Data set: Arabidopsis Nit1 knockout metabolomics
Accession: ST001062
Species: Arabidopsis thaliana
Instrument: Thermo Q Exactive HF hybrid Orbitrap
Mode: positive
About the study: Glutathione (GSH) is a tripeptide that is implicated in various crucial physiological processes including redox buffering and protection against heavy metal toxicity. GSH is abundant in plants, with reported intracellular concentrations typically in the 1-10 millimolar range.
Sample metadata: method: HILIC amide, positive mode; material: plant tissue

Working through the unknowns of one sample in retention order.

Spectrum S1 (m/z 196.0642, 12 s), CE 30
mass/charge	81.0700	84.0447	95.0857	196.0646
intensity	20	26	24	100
assignment	C6H9+	C4H6NO+	-	C6H14NO4S+ (precursor)
ID: [M+H]+ of C6H13NO4S, probably MES, O=S(=O)(O)CCN1CCOCC1. A better scan would help confirm this. (p = 0.88) The spectrum may be mixed.
Chance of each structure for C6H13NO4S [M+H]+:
  MES, O=S(=O)(O)CCN1CCOCC1 (0.88)
  not listed (0.12)

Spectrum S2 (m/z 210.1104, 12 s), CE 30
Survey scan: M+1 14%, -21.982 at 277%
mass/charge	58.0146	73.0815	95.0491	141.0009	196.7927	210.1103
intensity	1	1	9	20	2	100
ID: Tentative composition C9H17NNaO3+. Another ion of the same compound would help confirm this.

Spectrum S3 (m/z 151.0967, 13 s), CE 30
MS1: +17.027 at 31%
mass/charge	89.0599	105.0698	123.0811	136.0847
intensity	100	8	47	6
assignment	C4H9O2+	-	-	-
ID: [M+H]+ of C6H14O4; best candidate, uncertain: Triethylene glycol, OCCOCCOCCO. Class: Organooxygen compounds. (p = 0.67).
Chance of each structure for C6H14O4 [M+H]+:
  Triethylene glycol, OCCOCCOCCO (0.67)
  not listed (0.33)

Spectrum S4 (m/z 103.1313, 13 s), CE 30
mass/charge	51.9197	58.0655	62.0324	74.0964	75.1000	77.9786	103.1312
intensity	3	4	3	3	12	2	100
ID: Ion formula C6H16N+; adduct and structure open. The selected precursor is its M+1 isotope peak.

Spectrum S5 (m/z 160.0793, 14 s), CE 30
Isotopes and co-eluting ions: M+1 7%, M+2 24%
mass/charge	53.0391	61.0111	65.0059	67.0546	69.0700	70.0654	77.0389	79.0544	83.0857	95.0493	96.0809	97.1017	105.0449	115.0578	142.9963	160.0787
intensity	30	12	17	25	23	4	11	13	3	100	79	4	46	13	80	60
assignment	C4H5+	C2H5S+	CH5OS+	C5H7+	C5H9+	C4H8N+	C6H5+	C6H7+	-	C6H7O+	C6H10N+	-	-	C6H11S+	-	C7H14NOS+ (precursor)
ID: [M+H]+ of C7H13NOS; a weak lead is 6-methylsulfinylhexanenitrile, C[S+]([O-])CCCCCC#N or something close to it. (p = 0.51).
Chance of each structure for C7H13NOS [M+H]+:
  6-methylsulfinylhexanenitrile, C[S+]([O-])CCCCCC#N (0.37)
  6-(methylthio)hexanenitrile oxide, CSCCCCCC#[N+][O-] (0.07)
  not listed (0.56)

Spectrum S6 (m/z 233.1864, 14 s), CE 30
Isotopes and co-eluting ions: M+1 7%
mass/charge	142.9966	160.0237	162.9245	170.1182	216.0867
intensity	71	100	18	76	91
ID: Tentative composition C11H25N2O3+. Much of the strong signal is not assigned to this ion.

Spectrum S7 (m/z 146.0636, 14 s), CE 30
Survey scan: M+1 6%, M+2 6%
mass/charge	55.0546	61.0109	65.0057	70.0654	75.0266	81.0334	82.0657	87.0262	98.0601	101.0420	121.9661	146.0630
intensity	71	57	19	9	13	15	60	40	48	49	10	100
assignment	C4H7+	C2H5S+	CH5OS+	C4H8N+	C3H7S+	C5H5O+	C5H8N+	C4H7S+	C5H8NO+	C5H9S+	-	C6H12NOS+ (precursor)
ID: Ion C6H12NOS+, likely [M+H]+ of C6H11NOS; structure open. (p = 0.82).
Chance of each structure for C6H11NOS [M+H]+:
  5-methylsulfinylpentyl nitrile, C[S+]([O-])CCCCC#N (0.60)
  not listed (0.40)

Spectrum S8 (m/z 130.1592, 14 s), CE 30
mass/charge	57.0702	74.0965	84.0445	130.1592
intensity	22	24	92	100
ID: Ion formula C8H20N+; adduct and structure open. The spectrum may be mixed.

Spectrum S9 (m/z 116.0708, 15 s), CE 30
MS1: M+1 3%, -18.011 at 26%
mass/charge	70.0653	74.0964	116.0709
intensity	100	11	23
assignment	C4H8N+	-	C5H10NO2+ (precursor)
ID: Ion C5H10NO2+, likely [M+H]+ of C5H9NO2; structure open. (p = 0.78).
Chance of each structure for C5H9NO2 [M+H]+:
  Proline, O=C(O)C1CCCN1 (0.36)
  Allylglycine, C=CCC(N)C(=O)O (0.03)
  not listed (0.61)

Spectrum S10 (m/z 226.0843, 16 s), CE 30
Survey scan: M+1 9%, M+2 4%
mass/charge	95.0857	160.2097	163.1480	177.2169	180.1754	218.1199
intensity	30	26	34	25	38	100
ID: Ion formula C9H17KNO3+; adduct and structure open. Another ion of the same compound would help confirm this.

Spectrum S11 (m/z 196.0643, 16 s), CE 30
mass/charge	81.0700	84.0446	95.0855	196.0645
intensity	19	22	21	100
assignment	C6H9+	C4H6NO+	-	C6H14NO4S+ (precursor)
ID: [M+H]+ of C6H13NO4S, probably MES, O=S(=O)(O)CCN1CCOCC1. A better scan would help confirm this. (p = 0.88) The spectrum may be mixed.
Chance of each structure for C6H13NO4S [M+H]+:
  MES, O=S(=O)(O)CCN1CCOCC1 (0.88)
  not listed (0.12)

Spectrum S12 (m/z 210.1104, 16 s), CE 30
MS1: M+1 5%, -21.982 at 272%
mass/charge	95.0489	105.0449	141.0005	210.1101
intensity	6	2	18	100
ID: Ion formula C9H17NNaO3+; adduct and structure open. Another ion of the same compound would help confirm this.

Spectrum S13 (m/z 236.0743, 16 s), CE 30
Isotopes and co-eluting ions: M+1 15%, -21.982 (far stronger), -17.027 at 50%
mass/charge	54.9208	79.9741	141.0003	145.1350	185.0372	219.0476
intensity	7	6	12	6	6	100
assignment	-	-	C6H5O2S+	-	-	C12H11O2S+
ID: Tentative composition C12H14NO2S+. (p = 0.75)

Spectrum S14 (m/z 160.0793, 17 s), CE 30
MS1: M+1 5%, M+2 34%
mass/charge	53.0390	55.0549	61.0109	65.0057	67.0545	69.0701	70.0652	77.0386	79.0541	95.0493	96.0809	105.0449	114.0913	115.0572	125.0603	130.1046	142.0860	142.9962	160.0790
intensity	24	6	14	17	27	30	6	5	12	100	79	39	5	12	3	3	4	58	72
assignment	C4H5+	C4H7+	C2H5S+	CH5OS+	C5H7+	C5H9+	C4H8N+	C6H5+	C6H7+	C6H7O+	C6H10N+	-	C6H12NO+	C6H11S+	-	-	-	-	C7H14NOS+ (precursor)
ID: [M+H]+ of C7H13NOS; a weak lead is 6-methylsulfinylhexanenitrile, C[S+]([O-])CCCCCC#N or something close to it. (p = 0.51).
Chance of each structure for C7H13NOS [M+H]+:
  6-methylsulfinylhexanenitrile, C[S+]([O-])CCCCCC#N (0.37)
  6-(methylthio)hexanenitrile oxide, CSCCCCCC#[N+][O-] (0.07)
  not listed (0.56)

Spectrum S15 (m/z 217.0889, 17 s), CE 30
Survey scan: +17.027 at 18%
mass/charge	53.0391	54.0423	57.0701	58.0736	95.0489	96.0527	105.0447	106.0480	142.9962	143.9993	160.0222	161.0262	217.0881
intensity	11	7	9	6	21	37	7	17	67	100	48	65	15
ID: Probably not a sample metabolite as such: magnesium adduct ion, MgC4H16N3O4Na+. (p = 0.55)

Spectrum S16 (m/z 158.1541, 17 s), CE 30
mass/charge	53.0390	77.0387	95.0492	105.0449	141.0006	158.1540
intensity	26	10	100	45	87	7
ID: Tentative composition C9H20NO+. The call may need more than this one scan. Much of the strong signal is not assigned to this ion. The spectrum may be mixed.

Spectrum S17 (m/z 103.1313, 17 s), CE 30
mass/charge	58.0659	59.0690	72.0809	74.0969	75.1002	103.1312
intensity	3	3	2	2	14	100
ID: Ion formula C6H16N+; adduct and structure open. The selected precursor is its M+1 isotope peak.

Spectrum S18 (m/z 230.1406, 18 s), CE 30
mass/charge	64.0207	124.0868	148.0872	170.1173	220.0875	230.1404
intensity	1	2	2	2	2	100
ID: Tentative composition C12H16N5+. A better scan would help confirm this.

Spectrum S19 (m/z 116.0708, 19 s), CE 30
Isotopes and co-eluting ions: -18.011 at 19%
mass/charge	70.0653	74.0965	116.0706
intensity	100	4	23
assignment	C4H8N+	-	C5H10NO2+ (precursor)
ID: Ion C5H10NO2+, likely [M+H]+ of C5H9NO2; structure open. Class: Carboxylic acids and derivatives. (p = 0.78).
Chance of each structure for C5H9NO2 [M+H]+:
  Proline, O=C(O)C1CCCN1 (0.36)
  Allylglycine, C=CCC(N)C(=O)O (0.03)
  not listed (0.61)
